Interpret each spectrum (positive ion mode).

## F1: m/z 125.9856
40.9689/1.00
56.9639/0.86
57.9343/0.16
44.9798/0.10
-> Likely inorganic or metal-containing ion. Confidence 0.65. tR 502 s.

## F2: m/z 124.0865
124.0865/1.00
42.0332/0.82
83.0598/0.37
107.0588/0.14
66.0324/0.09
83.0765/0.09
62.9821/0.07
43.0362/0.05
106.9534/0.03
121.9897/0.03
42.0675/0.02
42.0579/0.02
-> The ion is C6H10N3+. A better scan would help confirm this. Confidence 0.98. tR 502 s.
Annotated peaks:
  42.0332 = C2H4N+ loss of C4H6N2
  83.0598 = C4H7N2+ loss of C2H3N
  124.0865 = C6H10N3+ (precursor)

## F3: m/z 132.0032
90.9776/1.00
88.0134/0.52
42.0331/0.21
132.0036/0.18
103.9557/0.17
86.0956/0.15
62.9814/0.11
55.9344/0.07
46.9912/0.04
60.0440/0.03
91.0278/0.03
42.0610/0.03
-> Likely inorganic or metal-containing ion. A better scan would help confirm this. Confidence 0.78. tR 502 s.

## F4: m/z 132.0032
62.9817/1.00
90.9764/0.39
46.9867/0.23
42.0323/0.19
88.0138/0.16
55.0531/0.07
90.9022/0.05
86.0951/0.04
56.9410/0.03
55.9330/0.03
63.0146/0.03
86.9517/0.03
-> Likely inorganic or metal-containing ion. Confidence 0.80. tR 502 s.

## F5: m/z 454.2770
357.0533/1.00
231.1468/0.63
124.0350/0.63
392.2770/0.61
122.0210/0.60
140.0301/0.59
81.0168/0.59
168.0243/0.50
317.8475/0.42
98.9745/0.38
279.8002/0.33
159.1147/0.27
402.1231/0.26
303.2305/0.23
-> Ion formula probably C22H41NNaO7+. A better scan would help confirm this. tR 504 s.

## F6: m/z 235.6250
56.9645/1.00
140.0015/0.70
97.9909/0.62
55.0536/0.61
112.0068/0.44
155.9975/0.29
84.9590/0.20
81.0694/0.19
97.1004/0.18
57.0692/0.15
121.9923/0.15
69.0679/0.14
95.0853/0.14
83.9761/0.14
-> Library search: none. No formula scored well. tR 504 s.

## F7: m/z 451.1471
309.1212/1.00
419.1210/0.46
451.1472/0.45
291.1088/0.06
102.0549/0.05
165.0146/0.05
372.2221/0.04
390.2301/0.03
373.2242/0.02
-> Ion formula probably C22H24N2NaO7+. Confidence 0.77. tR 505 s.
Annotated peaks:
  102.0549 = C4H8NO2+
  291.1088 = C16H16N2NaO2+
  419.1210 = C21H20N2NaO6+ loss of CH4O
  451.1472 = C22H24N2NaO7+ (precursor)

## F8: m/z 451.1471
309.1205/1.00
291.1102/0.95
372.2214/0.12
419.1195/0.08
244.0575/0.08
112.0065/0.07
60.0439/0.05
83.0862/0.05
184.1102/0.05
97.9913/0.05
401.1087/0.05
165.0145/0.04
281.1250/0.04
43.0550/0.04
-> Likely formula C22H24N2O7 ([M+Na]+, ion C22H24N2NaO7+). Confidence 0.75. tR 505 s.
Annotated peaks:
  60.0439 = C2H6NO+
  83.0862 = C6H11+
  244.0575 = C11H11NNaO4+
  281.1250 = C15H18N2NaO2+
  291.1102 = C16H16N2NaO2+
  309.1205 = C16H18N2NaO3+
  419.1195 = C21H20N2NaO6+ loss of CH4O

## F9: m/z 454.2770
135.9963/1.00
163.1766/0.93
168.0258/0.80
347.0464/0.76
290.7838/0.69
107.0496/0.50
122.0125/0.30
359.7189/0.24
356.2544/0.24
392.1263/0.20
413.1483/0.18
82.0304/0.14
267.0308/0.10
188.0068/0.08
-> The ion is C22H41NNaO7+. A better scan would help confirm this. Some main peaks are unassigned, so the spectrum may be mixed. tR 506 s.

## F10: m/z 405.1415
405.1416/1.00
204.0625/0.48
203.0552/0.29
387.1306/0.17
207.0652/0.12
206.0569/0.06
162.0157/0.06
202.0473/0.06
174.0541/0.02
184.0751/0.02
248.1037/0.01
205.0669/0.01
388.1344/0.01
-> Likely formula C21H22N2O5 ([M+Na]+, ion C21H22N2NaO5+). Another ion of the same compound would help confirm this. Confidence 0.80. tR 507 s.
Annotated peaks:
  162.0157 = C6H5NNaO3+
  202.0473 = C9H9NNaO3+
  203.0552 = C9H10NNaO3+•
  204.0625 = C9H11NNaO3+
  206.0569 = C12H9NNaO+
  207.0652 = C11H11O4+
  387.1306 = C21H20N2NaO4+ loss of H2O
  405.1416 = C21H22N2NaO5+ (precursor)

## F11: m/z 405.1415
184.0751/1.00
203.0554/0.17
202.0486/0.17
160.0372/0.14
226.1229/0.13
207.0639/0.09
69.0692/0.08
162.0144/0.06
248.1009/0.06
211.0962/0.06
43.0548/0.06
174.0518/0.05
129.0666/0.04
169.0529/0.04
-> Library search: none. No formula scored well. Fragments with one fitting formula: 69.0692 C5H9+, 43.0548 C3H7+. tR 507 s.

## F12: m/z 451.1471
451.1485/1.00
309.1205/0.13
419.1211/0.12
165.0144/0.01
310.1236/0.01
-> Ion formula probably C22H24N2NaO7+. Confidence 0.77. tR 510 s.
Annotated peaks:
  309.1205 = C16H18N2NaO3+
  419.1211 = C21H20N2NaO6+ loss of CH4O
  451.1485 = C22H24N2NaO7+ (precursor)

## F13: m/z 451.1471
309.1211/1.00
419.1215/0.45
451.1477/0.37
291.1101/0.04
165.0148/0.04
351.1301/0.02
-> Ion formula probably C22H24N2NaO7+. Confidence 0.77. tR 510 s.
Annotated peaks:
  165.0148 = C6H6NaO4+
  291.1101 = C16H16N2NaO2+
  419.1215 = C21H20N2NaO6+ loss of CH4O
  451.1477 = C22H24N2NaO7+ (precursor)

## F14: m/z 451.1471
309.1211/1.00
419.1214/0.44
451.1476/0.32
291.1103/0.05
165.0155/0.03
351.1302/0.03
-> Ion formula probably C22H24N2NaO7+. Confidence 0.77. tR 511 s.
Annotated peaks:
  291.1103 = C16H16N2NaO2+
  419.1214 = C21H20N2NaO6+ loss of CH4O
  451.1476 = C22H24N2NaO7+ (precursor)

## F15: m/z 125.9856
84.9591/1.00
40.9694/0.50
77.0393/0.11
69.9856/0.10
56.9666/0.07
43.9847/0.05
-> Likely inorganic or metal-containing ion. Confidence 0.80. tR 512 s.

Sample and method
Organism or sample type: Aspergillus section Flavi
Mass spectrometer: Agilent Quadrupole Time-of-Flight LC/MS
Run details: material: agar culture plugs; extract: isopropanol:ethyl acetate (1:3) with 1% formic acid; medium: Czapek yeast agar (CYA); time: 7 days
Data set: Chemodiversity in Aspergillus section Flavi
